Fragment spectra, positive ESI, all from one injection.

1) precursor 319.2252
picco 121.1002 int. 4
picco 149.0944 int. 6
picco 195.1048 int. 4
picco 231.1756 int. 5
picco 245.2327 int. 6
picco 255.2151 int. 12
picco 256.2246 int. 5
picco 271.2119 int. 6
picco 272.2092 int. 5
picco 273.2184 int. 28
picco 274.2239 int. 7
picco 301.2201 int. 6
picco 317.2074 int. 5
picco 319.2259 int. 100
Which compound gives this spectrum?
C20H31O3+; most likely C20H30O3 as [M+H]+. No structure assigned. RT = 5.3 min

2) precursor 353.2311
picco 107.0866 int. 6 [C8H11+]
picco 115.0450 int. 4
picco 149.0929 int. 5
picco 167.1060 int. 100 [C10H15O2+]
picco 168.1103 int. 16
picco 169.1646 int. 4
picco 253.1942 int. 5 [C19H25+]
picco 273.2164 int. 14
picco 301.2176 int. 6
picco 307.2258 int. 19 [C19H31O3+]
picco 317.2093 int. 6 [C20H29O3+]
picco 319.2271 int. 5
picco 335.2212 int. 15 [C20H31O4+]
picco 336.2243 int. 6
What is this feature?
Ion formula probably C20H33O5+. RT = 5.3 min

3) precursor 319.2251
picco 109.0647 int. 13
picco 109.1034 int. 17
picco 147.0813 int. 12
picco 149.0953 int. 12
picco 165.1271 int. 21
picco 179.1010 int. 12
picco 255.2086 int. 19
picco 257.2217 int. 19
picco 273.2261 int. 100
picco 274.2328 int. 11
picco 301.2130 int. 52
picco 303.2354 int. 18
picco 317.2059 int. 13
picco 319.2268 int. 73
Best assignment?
Ion formula probably C20H31O3+. RT = 5.3 min

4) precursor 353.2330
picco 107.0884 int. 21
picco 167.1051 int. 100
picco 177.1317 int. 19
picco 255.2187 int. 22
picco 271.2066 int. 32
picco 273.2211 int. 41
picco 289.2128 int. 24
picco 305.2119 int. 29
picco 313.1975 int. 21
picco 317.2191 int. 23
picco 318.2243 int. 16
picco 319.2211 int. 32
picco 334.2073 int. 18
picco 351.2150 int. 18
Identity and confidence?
Ion formula probably C20H33O5+. RT = 5.3 min

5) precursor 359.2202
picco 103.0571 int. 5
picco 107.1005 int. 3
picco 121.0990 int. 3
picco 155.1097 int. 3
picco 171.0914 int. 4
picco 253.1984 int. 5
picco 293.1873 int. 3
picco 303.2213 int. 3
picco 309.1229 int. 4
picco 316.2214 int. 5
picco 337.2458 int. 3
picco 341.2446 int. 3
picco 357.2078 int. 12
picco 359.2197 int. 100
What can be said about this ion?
Ion formula probably C20H32NaO4+. A better scan would help confirm this. RT = 5.4 min

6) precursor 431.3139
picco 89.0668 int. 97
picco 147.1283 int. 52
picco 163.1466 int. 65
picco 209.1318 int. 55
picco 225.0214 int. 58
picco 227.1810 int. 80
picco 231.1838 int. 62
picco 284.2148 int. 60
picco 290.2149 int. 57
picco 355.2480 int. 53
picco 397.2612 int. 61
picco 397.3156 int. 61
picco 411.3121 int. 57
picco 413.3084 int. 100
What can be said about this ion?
Ion formula probably C27H43O4+. A better scan would help confirm this. Much of the strong signal is not assigned to this ion. RT = 5.4 min

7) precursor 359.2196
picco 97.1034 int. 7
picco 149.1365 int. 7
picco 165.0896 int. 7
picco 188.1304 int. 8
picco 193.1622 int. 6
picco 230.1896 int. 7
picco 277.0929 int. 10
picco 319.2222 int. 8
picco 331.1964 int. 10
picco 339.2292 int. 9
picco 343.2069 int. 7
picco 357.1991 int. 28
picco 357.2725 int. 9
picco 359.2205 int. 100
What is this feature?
Ion formula probably C20H32NaO4+. A better scan would help confirm this. RT = 5.4 min

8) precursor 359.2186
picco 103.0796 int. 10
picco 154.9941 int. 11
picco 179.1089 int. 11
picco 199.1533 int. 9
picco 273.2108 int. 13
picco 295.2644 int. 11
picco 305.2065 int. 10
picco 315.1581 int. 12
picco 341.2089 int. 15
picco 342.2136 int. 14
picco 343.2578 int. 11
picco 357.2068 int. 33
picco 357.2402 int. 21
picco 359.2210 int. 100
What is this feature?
Ion formula probably C20H32NaO4+. A better scan would help confirm this. RT = 5.4 min

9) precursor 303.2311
picco 109.1018 int. 10 [C8H13+]
picco 123.1173 int. 27 [C9H15+]
picco 147.1178 int. 6 [C11H15+]
picco 149.1320 int. 17 [C11H17+]
picco 173.1289 int. 4
picco 179.1085 int. 14 [C11H15O2+]
picco 193.1235 int. 10 [C12H17O2+]
picco 201.1643 int. 15 [C15H21+]
picco 255.2116 int. 8 [C19H27+]
picco 257.2254 int. 23 [C19H29+]
picco 258.2329 int. 12
picco 285.2207 int. 17 [C20H29O+]
picco 301.2125 int. 14
picco 303.2325 int. 100 [C20H31O2+ precursor]
Annotation?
C20H31O2+; most likely C20H30O2 as [M+H]+. No structure assigned. RT = 5.4 min.
Candidates for C20H30O2 [M+H]+, with the chance of each: 0.30 (5xi,9xi,13alpha)-Pimara-7,15-dien-18-oic acid, C=CC1(C)CCC2C(=CCC3C(C)(C(=O)O)CCCC23C)C1; 0.05 C=CC1(C)CCC=C2C1CCC1C(C)(C(=O)O)CCCC21C; 0.04 C=C1CCC23CC1CC2CCC1C(C)(C(=O)O)CCCC13C; 0.61 none of these

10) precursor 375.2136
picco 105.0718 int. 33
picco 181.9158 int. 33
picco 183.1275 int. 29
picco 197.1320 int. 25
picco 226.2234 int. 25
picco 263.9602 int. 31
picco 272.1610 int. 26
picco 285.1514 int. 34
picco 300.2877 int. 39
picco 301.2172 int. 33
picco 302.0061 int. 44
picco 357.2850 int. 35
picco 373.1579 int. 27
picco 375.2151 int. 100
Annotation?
Ion formula C20H32NaO5+; adduct and structure open. Another ion of the same compound would help confirm this. Much of the strong signal is not assigned to this ion. RT = 5.5 min

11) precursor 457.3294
picco 107.0891 int. 29
picco 161.1373 int. 21
picco 187.1477 int. 45 [C14H19+]
picco 189.1644 int. 45 [C14H21+]
picco 201.1645 int. 31 [C15H21+]
picco 235.1707 int. 28 [C15H23O2+]
picco 247.1747 int. 25
picco 315.2337 int. 30 [C21H31O2+]
picco 393.3141 int. 43 [C28H41O+]
picco 394.3246 int. 31
picco 411.3269 int. 100 [C28H43O2+]
picco 412.3279 int. 54
picco 439.3481 int. 32
picco 457.3317 int. 70 [C29H45O4+ precursor]
Which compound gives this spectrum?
Ion formula probably C29H45O4+. RT = 5.5 min

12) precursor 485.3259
picco 133.1094 int. 17
picco 187.1484 int. 24 [C14H19+]
picco 201.1640 int. 21 [C15H21+]
picco 235.1712 int. 21 [C15H23O2+]
picco 247.1682 int. 20 [C16H23O2+]
picco 281.2262 int. 17 [C21H29+]
picco 393.3208 int. 35
picco 411.3276 int. 100 [C28H43O2+]
picco 412.3325 int. 30
picco 421.3103 int. 18 [C29H41O2+]
picco 439.3277 int. 60
picco 440.3293 int. 24
picco 457.3332 int. 24 [C29H45O4+]
picco 458.3363 int. 25
Best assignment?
Ion formula probably C30H45O5+. RT = 5.5 min

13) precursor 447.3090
picco 121.1027 int. 16 [C9H13+]
picco 163.1133 int. 13 [C11H15O+]
picco 181.1213 int. 15 [C11H17O2+]
picco 193.1203 int. 23 [C12H17O2+]
picco 195.1394 int. 16 [C12H19O2+]
picco 207.1387 int. 16 [C13H19O2+]
picco 221.1528 int. 31 [C14H21O2+]
picco 249.1850 int. 14 [C16H25O2+]
picco 393.2812 int. 13 [C27H37O2+]
picco 411.2830 int. 27
picco 412.2909 int. 23
picco 429.2983 int. 100 [C27H41O4+]
picco 430.3014 int. 36
picco 447.3081 int. 65 [C27H43O5+ precursor]
What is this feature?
[M+H]+ of C27H42O5, probably CC(CCC(=O)O)C1CCC2(C)C3C(=O)CC4C(C)(C)C(O)CCC4(C)C3C(=O)CC12C. RT = 5.5 min.
Candidates for C27H42O5 [M+H]+, with the chance of each: 0.71 CC(CCC(=O)O)C1CCC2(C)C3C(=O)CC4C(C)(C)C(O)CCC4(C)C3C(=O)CC12C; 0.29 none of these

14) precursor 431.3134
picco 105.0705 int. 19 [C8H9+]
picco 111.0813 int. 11 [C7H11O+]
picco 120.0846 int. 12
picco 123.0883 int. 11
picco 161.1388 int. 12
picco 165.1310 int. 11
picco 175.1481 int. 22 [C13H19+]
picco 189.1672 int. 11
picco 228.1185 int. 14
picco 229.1273 int. 11
picco 395.3011 int. 11
picco 410.1518 int. 11
picco 413.3019 int. 100 [C27H41O3+]
picco 414.3077 int. 16
What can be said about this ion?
Ion formula probably C27H43O4+. RT = 5.6 min

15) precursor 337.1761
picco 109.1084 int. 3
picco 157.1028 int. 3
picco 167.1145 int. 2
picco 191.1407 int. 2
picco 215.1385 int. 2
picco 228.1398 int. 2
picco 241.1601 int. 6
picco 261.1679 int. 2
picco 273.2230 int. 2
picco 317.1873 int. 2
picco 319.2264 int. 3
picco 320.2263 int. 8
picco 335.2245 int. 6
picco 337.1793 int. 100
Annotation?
Ion formula C20H26NaO3+; adduct and structure open. Another ion of the same compound would help confirm this. RT = 5.7 min

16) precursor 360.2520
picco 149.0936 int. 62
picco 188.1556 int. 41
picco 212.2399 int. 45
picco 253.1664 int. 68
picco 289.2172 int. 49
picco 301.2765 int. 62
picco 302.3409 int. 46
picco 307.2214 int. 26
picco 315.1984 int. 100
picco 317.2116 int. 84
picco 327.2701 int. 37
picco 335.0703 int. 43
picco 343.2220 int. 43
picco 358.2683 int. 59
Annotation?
Ion formula probably C22H34NO3+. Another ion of the same compound would help confirm this. RT = 5.7 min

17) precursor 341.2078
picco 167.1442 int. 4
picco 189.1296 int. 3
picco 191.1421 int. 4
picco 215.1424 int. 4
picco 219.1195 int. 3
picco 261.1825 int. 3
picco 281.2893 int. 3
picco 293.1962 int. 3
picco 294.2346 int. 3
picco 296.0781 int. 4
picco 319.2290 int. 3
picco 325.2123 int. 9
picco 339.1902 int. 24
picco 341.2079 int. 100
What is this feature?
Ion formula C20H30NaO3+; adduct and structure open. Another ion of the same compound would help confirm this. RT = 5.8 min

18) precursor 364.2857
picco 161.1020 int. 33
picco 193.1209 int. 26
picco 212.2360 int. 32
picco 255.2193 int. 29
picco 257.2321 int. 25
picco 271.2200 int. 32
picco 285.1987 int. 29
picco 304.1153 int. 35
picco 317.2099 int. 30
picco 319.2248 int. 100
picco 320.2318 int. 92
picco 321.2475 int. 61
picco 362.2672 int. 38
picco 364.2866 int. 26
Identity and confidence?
Losses from the precursor: C2H7N to 319.2248. RT = 5.8 min

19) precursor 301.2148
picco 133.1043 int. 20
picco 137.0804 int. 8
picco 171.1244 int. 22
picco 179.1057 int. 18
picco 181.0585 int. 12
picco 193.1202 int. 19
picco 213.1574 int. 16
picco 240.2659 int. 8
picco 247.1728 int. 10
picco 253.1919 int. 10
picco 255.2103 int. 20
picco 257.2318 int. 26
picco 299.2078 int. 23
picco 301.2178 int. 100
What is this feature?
Ion formula probably C20H29O2+. RT = 5.8 min

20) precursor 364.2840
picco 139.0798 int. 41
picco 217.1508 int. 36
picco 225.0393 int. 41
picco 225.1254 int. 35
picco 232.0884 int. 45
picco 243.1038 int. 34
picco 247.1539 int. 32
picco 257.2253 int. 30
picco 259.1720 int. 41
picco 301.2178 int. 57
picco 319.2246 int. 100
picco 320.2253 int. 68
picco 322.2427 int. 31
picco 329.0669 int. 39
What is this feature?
Losses from the precursor: C2H7N to 319.2246. Formula candidates: C22H38NO3+ (score 0.52, explains 43%). The first would be C22H37NO3 as [M+H]+. Assuming C22H38NO3+: assigned ions: 320.2253 C19H30NO3+, 319.2246 C20H31O3+, 301.2178 C20H29O2+, 257.2253 C19H29+. RT = 5.9 min

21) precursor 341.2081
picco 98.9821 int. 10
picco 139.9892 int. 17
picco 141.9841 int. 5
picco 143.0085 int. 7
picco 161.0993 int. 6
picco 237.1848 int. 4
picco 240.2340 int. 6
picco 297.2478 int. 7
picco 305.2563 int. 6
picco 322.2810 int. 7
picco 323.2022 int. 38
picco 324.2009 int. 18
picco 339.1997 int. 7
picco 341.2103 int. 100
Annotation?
Ion formula C20H30NaO3+; adduct and structure open. Another ion of the same compound would help confirm this. RT = 5.9 min

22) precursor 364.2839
picco 125.0952 int. 5 [C8H13O+]
picco 138.0919 int. 4 [C8H12NO+]
picco 171.1137 int. 6
picco 255.2122 int. 10 [C19H27+]
picco 256.2072 int. 4
picco 257.2260 int. 8 [C19H29+]
picco 273.2234 int. 12 [C19H29O+]
picco 301.2160 int. 6 [C20H29O2+]
picco 302.2265 int. 5
picco 318.2054 int. 7
picco 319.2248 int. 100 [C20H31O3+]
picco 320.2321 int. 20
picco 321.2256 int. 6
picco 346.1844 int. 7
What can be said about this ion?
Ion formula probably C22H38NO3+. RT = 5.9 min

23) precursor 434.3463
picco 240.2320 int. 100 [C15H30NO+]
picco 241.2355 int. 16
picco 390.3198 int. 4 [C21H44NO5+]
picco 406.3507 int. 6 [C22H48NO5+]
picco 434.3465 int. 65 [C23H48NO6+ precursor]
What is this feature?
C23H48NO6+; most likely C23H47NO6 as [M+H]+. No structure assigned. RT = 6.0 min.
Candidates for C23H47NO6 [M+H]+, with the chance of each: 0.23 CCCCCCCCCCCCN(C=O)CCOCCOCCOCCOCCO (in silico); 0.77 none of these

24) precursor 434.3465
picco 212.2372 int. 6 [C14H30N+]
picco 240.2324 int. 100 [C15H30NO+]
picco 241.2347 int. 14
picco 434.3480 int. 52 [C23H48NO6+ precursor]
Annotation?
C23H48NO6+; most likely C23H47NO6 as [M+H]+. No structure assigned. RT = 6.0 min.
Candidates for C23H47NO6 [M+H]+, with the chance of each: 0.23 CCCCCCCCCCCCN(C=O)CCOCCOCCOCCOCCO (in silico); 0.77 none of these

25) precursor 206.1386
picco 76.0753 int. 18 [C3H10NO+]
picco 102.0561 int. 6 [C4H8NO2+]
picco 109.1043 int. 9
picco 170.1071 int. 5
picco 188.1070 int. 4
picco 188.1273 int. 10 [C9H18NO3+]
picco 206.1404 int. 100 [C9H20NO4+ precursor]
Annotation?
Likely Dexpanthenol, CC(C)(CO)C(O)C(=O)NCCCO or a close isomer (C9H19NO4, [M+H]+). RT = 6.1 min.
Candidates for C9H19NO4 [M+H]+, with the chance of each: 0.17 Dexpanthenol, CC(C)(CO)C(O)C(=O)NCCCO; 0.83 none of these

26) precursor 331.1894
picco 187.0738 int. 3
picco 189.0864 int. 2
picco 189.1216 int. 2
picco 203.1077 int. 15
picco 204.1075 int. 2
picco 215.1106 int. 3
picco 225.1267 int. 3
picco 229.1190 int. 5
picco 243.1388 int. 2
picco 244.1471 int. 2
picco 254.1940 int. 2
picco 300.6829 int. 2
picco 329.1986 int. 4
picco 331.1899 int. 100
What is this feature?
C20H27O4+; most likely C20H26O4 as [M+H]+. No structure assigned. RT = 6.2 min

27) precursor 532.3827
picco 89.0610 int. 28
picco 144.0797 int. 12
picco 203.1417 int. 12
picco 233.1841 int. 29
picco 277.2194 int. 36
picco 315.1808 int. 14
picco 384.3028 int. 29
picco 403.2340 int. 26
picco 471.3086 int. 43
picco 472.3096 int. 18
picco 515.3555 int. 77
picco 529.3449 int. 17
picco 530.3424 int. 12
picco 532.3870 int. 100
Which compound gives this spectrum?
Losses from the precursor: NH3 to 515.3555. Fragments with one fitting formula: 89.0610 C4H9O2+. Often a marker: 89.0610 (polyethylene glycol unit); isomers are possible. RT = 6.2 min

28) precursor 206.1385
picco 104.0712 int. 8 [C4H10NO2+]
picco 152.0838 int. 12
picco 170.1284 int. 8
picco 188.1252 int. 11
picco 206.1398 int. 100 [C9H20NO4+ precursor]
Which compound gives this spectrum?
Ion formula probably C9H20NO4+. RT = 7.1 min.
Candidates for C9H19NO4 [M+H]+, with the chance of each: 0.37 Dexpanthenol, CC(C)(CO)C(O)C(=O)NCCCO; 0.63 none of these

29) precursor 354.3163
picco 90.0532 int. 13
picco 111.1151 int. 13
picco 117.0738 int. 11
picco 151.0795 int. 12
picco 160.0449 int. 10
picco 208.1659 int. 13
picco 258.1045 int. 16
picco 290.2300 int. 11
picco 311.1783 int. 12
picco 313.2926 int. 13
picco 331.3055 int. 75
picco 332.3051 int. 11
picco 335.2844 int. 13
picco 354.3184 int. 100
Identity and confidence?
Fragments with one fitting formula: 111.1151 C8H15+, 90.0532 C3H8NO2+. RT = 7.2 min

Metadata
Species: Homo sapiens
Mass spectrometer: maXis
Preparation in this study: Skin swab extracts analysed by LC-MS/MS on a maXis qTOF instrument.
Material: skin swab extract
Dataset: skin swabs
Tags: skin swabs, lesions
